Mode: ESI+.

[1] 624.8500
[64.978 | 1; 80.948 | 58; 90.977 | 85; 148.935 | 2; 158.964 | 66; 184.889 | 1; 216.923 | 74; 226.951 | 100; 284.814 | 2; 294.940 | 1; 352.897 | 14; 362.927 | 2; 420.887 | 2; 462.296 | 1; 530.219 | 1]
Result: Likely inorganic or metal-containing ion. Confidence 0.80. Retention 8.2 min.

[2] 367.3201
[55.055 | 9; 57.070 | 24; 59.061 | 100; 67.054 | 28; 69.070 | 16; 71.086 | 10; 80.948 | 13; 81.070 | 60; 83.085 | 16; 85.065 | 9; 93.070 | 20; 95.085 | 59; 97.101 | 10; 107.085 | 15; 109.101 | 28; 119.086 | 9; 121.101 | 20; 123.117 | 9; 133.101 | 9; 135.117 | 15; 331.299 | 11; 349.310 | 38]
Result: The ion is C23H43O3+. Confidence 0.97. Retention 5.2 min.
Peak assignments: 55.055 = C4H7+; 57.070 = C4H9+; 67.054 = C5H7+; 69.070 = C5H9+; 71.086 = C5H11+; 81.070 = C6H9+; 83.085 = C6H11+; 85.065 = C5H9O+; 93.070 = C7H9+; 95.085 = C7H11+; 97.101 = C7H13+; 107.085 = C8H11+; 109.101 = C8H13+; 119.086 = C9H11+; 121.101 = C9H13+; 123.117 = C9H15+; 133.101 = C10H13+; 135.117 = C10H15+; 331.299 = C23H39O+ (loss of 2 H2O); 349.310 = C23H41O2+ (loss of H2O)

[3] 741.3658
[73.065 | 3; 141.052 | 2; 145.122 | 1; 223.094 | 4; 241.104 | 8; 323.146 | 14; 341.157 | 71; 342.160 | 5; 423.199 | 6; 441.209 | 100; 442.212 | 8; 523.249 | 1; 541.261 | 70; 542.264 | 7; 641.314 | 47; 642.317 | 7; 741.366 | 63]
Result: Ion C35H58NaO15+, likely [M+Na]+ of C35H58O15; structure open. Another ion of the same compound would help confirm this. Confidence 0.83. Retention 5.2 min.
Peak assignments: 223.094 = C10H16NaO4+; 241.104 = C10H18NaO5+; 323.146 = C15H24NaO6+; 341.157 = C15H26NaO7+; 441.209 = C20H34NaO9+; 741.366 = C35H58NaO15+ precursor

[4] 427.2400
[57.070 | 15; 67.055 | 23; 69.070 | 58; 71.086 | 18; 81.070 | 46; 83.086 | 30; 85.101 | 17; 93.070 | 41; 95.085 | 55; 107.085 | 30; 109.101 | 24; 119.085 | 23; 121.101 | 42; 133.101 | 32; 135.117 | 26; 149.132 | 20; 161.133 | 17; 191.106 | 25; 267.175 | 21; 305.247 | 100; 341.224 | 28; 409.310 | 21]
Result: Small ions: 161.133 C12H17+, 149.132 C11H17+, 135.117 C10H15+, 133.101 C10H13+, 121.101 C9H13+, 119.085 C9H11+, 109.101 C8H13+, 107.085 C8H11+, 95.085 C7H11+, 93.070 C7H9+, 85.101 C6H13+, 83.086 C6H11+, 81.070 C6H9+, 71.086 C5H11+, 69.070 C5H9+, 67.055 C5H7+, 57.070 C4H9+. Formula candidates: C25H35N2O2S+, score 0.26. Retention 5.0 min.

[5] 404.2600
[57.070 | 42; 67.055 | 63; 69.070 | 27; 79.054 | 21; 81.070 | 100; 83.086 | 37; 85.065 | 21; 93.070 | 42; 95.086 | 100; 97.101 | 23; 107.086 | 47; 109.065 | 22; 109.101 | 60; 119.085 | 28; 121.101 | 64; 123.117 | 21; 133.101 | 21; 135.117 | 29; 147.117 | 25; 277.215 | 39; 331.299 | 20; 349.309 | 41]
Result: Small ions: 147.117 C11H15+, 135.117 C10H15+, 133.101 C10H13+, 123.117 C9H15+, 121.101 C9H13+, 119.085 C9H11+, 109.101 C8H13+, 107.086 C8H11+, 97.101 C7H13+, 95.086 C7H11+, 93.070 C7H9+, 83.086 C6H11+, 81.070 C6H9+, 79.054 C6H7+, 69.070 C5H9+, 67.055 C5H7+, 57.070 C4H9+. Retention 4.5 min.

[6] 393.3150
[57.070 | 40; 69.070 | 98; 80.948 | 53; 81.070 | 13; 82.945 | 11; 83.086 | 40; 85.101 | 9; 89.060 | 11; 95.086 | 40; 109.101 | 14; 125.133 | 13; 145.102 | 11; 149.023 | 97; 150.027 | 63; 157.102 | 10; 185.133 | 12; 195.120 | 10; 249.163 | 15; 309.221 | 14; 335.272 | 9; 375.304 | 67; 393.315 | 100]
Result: The ion is C28H41O+. This scan alone may not settle the call. Confidence 0.93. Retention 5.4 min.
Peak assignments: 57.070 = C4H9+; 69.070 = C5H9+; 81.070 = C6H9+; 83.086 = C6H11+; 85.101 = C6H13+; 95.086 = C7H11+; 109.101 = C8H13+; 125.133 = C9H17+; 145.102 = C11H13+; 157.102 = C12H13+; 185.133 = C14H17+; 249.163 = C19H21+; 309.221 = C22H29O+ (loss of C6H12); 335.272 = C25H35+ (loss of C3H6O); 375.304 = C28H39+ (loss of H2O); 393.315 = C28H41O+ precursor

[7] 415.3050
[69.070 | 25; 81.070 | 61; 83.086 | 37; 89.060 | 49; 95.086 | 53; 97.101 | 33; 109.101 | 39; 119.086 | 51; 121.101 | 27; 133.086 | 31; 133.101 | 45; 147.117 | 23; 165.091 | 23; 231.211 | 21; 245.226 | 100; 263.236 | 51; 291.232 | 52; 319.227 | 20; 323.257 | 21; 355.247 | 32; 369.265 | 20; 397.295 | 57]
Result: The ion is C23H43O6+. Confidence 0.99. Retention 5.7 min.
Peak assignments: 69.070 = C5H9+; 81.070 = C6H9+; 83.086 = C6H11+; 95.086 = C7H11+; 97.101 = C7H13+; 109.101 = C8H13+; 119.086 = C9H11+; 121.101 = C9H13+; 133.101 = C10H13+; 147.117 = C11H15+; 165.091 = C10H13O2+; 263.236 = C18H31O+; 319.227 = C20H31O3+ (loss of C3H12O3); 323.257 = C20H35O3+ (loss of C3H8O3); 355.247 = C20H35O5+ (loss of C3H8O); 369.265 = C21H37O5+ (loss of C2H6O); 397.295 = C23H41O5+ (loss of H2O)

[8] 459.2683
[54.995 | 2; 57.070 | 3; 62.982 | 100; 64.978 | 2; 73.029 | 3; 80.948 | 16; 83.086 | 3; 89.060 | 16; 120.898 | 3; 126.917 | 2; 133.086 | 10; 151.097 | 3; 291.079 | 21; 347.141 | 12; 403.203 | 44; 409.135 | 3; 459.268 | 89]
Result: Small ions: 133.086 C6H13O3+, 89.060 C4H9O2+. Retention 5.7 min.

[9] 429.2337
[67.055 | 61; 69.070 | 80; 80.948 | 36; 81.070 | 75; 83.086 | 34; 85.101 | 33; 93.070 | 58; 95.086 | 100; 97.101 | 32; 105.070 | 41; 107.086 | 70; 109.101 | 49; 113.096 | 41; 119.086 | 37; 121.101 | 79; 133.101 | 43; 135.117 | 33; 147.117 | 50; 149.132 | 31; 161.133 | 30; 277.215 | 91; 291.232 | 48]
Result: Small ions: 161.133 C12H17+, 149.132 C11H17+, 147.117 C11H15+, 135.117 C10H15+, 133.101 C10H13+, 121.101 C9H13+, 119.086 C9H11+, 113.096 C7H13O+, 109.101 C8H13+, 107.086 C8H11+, 105.070 C8H9+, 97.101 C7H13+, 95.086 C7H11+, 93.070 C7H9+, 85.101 C6H13+, 83.086 C6H11+, 81.070 C6H9+, 69.070 C5H9+, 67.055 C5H7+. Formula candidates: C19H33N4O7+, score 0.13. Retention 5.4 min.

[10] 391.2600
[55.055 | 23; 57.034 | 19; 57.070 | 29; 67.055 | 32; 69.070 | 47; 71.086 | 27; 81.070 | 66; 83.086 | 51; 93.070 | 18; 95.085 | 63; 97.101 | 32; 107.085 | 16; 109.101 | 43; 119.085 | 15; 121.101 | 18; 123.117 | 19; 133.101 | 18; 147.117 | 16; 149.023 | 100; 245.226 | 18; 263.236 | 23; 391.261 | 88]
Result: Small ions: 147.117 C11H15+, 133.101 C10H13+, 123.117 C9H15+, 121.101 C9H13+, 119.085 C9H11+, 109.101 C8H13+, 107.085 C8H11+, 97.101 C7H13+, 95.085 C7H11+, 93.070 C7H9+, 83.086 C6H11+, 81.070 C6H9+, 71.086 C5H11+, 69.070 C5H9+, 67.055 C5H7+, 57.070 C4H9+, 57.034 C3H5O+, 55.055 C4H7+. Formula candidates: C20H40O5P+, score 0.22; C22H35N2O4+, score 0.11. Retention 4.5 min.

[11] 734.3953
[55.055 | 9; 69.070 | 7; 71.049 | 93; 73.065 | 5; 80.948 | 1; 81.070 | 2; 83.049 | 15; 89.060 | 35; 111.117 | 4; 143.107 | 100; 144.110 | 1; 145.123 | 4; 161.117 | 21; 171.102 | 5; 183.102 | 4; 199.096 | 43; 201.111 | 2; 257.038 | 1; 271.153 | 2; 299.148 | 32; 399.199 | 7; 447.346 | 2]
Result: Formula candidates: C35H60NO15+, score 0.66. The first would be C35H56O15 as [M+NH4]+. If C35H60NO15+: peaks explained: 299.148 C15H23O6+, 199.096 C10H15O4+, 171.102 C9H15O3+, 161.117 C8H17O3+, 145.123 C8H17O2+, 143.107 C8H15O2+, 111.117 C8H15+, 89.060 C4H9O2+, 83.049 C5H7O+, 73.065 C4H9O+, 71.049 C4H7O+, 69.070 C5H9+, 55.055 C4H7+. Retention 5.5 min.

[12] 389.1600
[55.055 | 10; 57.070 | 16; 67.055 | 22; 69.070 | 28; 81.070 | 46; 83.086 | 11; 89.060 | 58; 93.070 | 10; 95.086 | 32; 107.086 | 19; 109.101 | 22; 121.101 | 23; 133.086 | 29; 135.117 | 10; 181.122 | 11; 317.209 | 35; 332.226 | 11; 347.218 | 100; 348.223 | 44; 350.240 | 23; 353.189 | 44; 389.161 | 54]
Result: Small ions: 135.117 C10H15+, 133.086 C6H13O3+, 121.101 C9H13+, 109.101 C8H13+, 107.086 C8H11+, 95.086 C7H11+, 93.070 C7H9+, 89.060 C4H9O2+, 83.086 C6H11+, 81.070 C6H9+, 69.070 C5H9+, 67.055 C5H7+, 57.070 C4H9+, 55.055 C4H7+. Retention 4.7 min.

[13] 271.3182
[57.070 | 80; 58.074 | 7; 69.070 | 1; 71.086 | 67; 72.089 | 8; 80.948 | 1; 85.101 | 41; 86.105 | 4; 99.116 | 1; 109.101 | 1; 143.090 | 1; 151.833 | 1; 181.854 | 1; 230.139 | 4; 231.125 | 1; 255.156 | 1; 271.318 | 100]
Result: The ion is C18H40N+. What was isolated is the M+1 isotope of that ion. Confidence 0.97. Retention 5.0 min.

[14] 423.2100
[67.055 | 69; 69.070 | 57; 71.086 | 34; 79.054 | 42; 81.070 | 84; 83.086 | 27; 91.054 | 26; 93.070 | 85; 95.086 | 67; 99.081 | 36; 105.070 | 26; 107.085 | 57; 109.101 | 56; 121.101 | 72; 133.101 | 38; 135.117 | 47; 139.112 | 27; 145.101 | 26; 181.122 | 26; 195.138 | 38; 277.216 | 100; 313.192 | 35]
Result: Small ions: 145.101 C11H13+, 139.112 C9H15O+, 135.117 C10H15+, 133.101 C10H13+, 121.101 C9H13+, 109.101 C8H13+, 107.085 C8H11+, 105.070 C8H9+, 99.081 C6H11O+, 95.086 C7H11+, 93.070 C7H9+, 91.054 C7H7+, 83.086 C6H11+, 81.070 C6H9+, 79.054 C6H7+, 71.086 C5H11+, 69.070 C5H9+, 67.055 C5H7+. Retention 4.5 min.

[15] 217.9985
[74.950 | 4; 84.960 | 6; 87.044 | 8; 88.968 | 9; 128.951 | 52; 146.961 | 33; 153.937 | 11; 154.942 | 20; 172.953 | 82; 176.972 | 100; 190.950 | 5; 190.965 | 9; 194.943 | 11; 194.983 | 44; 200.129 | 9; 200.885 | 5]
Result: Likely inorganic or metal-containing ion. Confidence 0.80. Retention 8.5 min.

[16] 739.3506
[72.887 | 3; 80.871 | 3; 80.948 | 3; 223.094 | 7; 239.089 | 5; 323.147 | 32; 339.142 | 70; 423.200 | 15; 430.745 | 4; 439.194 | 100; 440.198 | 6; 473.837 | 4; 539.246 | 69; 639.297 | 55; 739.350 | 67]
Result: Formula candidates: C35H56NaO15+, score 0.14. Retention 5.5 min.

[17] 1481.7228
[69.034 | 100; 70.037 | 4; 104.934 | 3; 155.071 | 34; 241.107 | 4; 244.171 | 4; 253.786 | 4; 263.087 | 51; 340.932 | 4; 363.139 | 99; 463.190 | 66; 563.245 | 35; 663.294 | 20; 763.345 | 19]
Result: Small ions: 155.071 C8H11O3+, 69.034 C4H5O+. Retention 5.3 min.

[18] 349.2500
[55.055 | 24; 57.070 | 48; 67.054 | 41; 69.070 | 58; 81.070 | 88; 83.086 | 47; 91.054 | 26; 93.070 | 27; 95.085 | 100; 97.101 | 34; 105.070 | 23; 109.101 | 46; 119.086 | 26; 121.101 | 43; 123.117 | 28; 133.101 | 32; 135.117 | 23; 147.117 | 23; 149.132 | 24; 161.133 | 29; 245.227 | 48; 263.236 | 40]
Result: Small ions: 161.133 C12H17+, 149.132 C11H17+, 147.117 C11H15+, 135.117 C10H15+, 133.101 C10H13+, 123.117 C9H15+, 121.101 C9H13+, 119.086 C9H11+, 109.101 C8H13+, 105.070 C8H9+, 97.101 C7H13+, 95.085 C7H11+, 93.070 C7H9+, 91.054 C7H7+, 83.086 C6H11+, 81.070 C6H9+, 69.070 C5H9+, 67.054 C5H7+, 57.070 C4H9+, 55.055 C4H7+. Formula candidates: C25H33O+, score 0.46. Retention 5.5 min.

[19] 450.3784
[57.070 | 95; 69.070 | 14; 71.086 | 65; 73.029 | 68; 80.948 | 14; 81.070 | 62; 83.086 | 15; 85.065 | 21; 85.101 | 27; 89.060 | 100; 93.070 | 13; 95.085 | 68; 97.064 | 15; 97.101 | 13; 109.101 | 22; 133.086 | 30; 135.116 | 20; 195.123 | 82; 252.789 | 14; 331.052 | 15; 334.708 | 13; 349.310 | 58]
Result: Formula candidates: C24H52NO6+, score 0.71. The first would be C24H48O6 as [M+NH4]+. If C24H52NO6+: assigned ions: 349.310 C23H41O2+, 195.123 C8H19O5+, 135.116 C10H15+, 109.101 C8H13+, 97.101 C7H13+, 97.064 C6H9O+, 95.085 C7H11+, 93.070 C7H9+, 85.101 C6H13+, 85.065 C5H9O+, 83.086 C6H11+, 81.070 C6H9+, 73.029 C3H5O2+, 71.086 C5H11+, 69.070 C5H9+, 57.070 C4H9+. Retention 6.0 min.

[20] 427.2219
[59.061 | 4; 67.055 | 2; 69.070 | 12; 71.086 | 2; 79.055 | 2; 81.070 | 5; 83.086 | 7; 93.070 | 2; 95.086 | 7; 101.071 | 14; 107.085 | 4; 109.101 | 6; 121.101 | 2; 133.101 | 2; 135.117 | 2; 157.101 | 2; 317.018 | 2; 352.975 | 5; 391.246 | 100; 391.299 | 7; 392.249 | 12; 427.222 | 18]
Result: Precursor loses HCl to 391.246. Small ions: 109.101 C8H13+, 101.071 C4H9N2O+, 95.086 C7H11+, 83.086 C6H11+, 69.070 C5H9+. Retention 4.5 min.

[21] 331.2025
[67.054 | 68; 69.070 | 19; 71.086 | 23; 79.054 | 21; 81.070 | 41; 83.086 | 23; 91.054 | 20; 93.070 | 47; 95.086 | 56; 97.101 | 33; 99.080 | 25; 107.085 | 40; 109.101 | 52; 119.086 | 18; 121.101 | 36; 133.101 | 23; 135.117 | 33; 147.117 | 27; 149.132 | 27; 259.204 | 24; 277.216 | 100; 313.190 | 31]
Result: Small ions: 149.132 C11H17+, 147.117 C11H15+, 135.117 C10H15+, 133.101 C10H13+, 121.101 C9H13+, 119.086 C9H11+, 109.101 C8H13+, 107.085 C8H11+, 97.101 C7H13+, 95.086 C7H11+, 93.070 C7H9+, 91.054 C7H7+, 83.086 C6H11+, 81.070 C6H9+, 79.054 C6H7+, 71.086 C5H11+, 69.070 C5H9+, 67.054 C5H7+. Formula candidates: C19H32KO2+, score 0.09. Retention 4.8 min.

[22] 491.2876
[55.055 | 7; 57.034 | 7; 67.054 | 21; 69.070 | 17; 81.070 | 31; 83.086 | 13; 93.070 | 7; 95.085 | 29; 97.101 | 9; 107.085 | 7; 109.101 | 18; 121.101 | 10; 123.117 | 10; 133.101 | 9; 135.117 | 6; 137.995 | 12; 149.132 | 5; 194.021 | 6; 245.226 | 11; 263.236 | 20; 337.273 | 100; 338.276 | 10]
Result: Small ions: 135.117 C10H15+, 133.101 C10H13+, 123.117 C9H15+, 121.101 C9H13+, 109.101 C8H13+, 107.085 C8H11+, 97.101 C7H13+, 95.085 C7H11+, 93.070 C7H9+, 83.086 C6H11+, 81.070 C6H9+, 69.070 C5H9+, 67.054 C5H7+, 57.034 C3H5O+, 55.055 C4H7+. Formula candidates: C23H44N2O7P+, score 0.12. Retention 4.7 min.

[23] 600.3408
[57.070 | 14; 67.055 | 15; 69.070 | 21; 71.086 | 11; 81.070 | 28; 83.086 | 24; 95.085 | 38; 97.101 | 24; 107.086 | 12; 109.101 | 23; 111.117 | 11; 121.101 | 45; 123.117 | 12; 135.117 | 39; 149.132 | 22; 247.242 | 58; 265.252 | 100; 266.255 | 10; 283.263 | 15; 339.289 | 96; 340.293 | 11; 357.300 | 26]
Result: Tentatively the lipid SQMG 18:1 (C27H50O11S, [M+NH4]+). Confidence 0.57. Retention 4.5 min.
Peak assignments: 57.070 = C4H9+; 67.055 = C5H7+; 69.070 = C5H9+; 71.086 = C5H11+; 81.070 = C6H9+; 83.086 = C6H11+; 95.085 = C7H11+; 97.101 = C7H13+; 107.086 = C8H11+; 109.101 = C8H13+; 111.117 = C8H15+; 121.101 = C9H13+; 123.117 = C9H15+; 135.117 = C10H15+; 149.132 = C11H17+; 247.242 = C18H31+; 265.252 = C18H33O+; 283.263 = C18H35O2+; 339.289 = C21H39O3+; 357.300 = C21H41O4+

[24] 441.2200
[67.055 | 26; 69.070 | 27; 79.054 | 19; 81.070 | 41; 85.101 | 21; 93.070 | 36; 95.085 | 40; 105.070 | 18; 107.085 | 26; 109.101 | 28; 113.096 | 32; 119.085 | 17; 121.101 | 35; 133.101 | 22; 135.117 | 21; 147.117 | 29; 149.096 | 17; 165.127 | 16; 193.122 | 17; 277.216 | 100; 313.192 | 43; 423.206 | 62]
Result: Small ions: 147.117 C11H15+, 135.117 C10H15+, 133.101 C10H13+, 121.101 C9H13+, 119.085 C9H11+, 113.096 C7H13O+, 109.101 C8H13+, 107.085 C8H11+, 105.070 C8H9+, 95.085 C7H11+, 93.070 C7H9+, 85.101 C6H13+, 81.070 C6H9+, 79.054 C6H7+, 69.070 C5H9+, 67.055 C5H7+. Retention 4.6 min.

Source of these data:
Source given for the study: environmental samples
Instrument: Q Exactive
Preparation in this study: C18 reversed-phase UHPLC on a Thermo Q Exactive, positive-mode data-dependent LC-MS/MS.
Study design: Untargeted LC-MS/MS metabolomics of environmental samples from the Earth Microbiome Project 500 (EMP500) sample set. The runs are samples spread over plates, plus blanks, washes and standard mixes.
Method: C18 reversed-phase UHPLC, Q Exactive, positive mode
Study: EMP 500 Metabolomics
Tags: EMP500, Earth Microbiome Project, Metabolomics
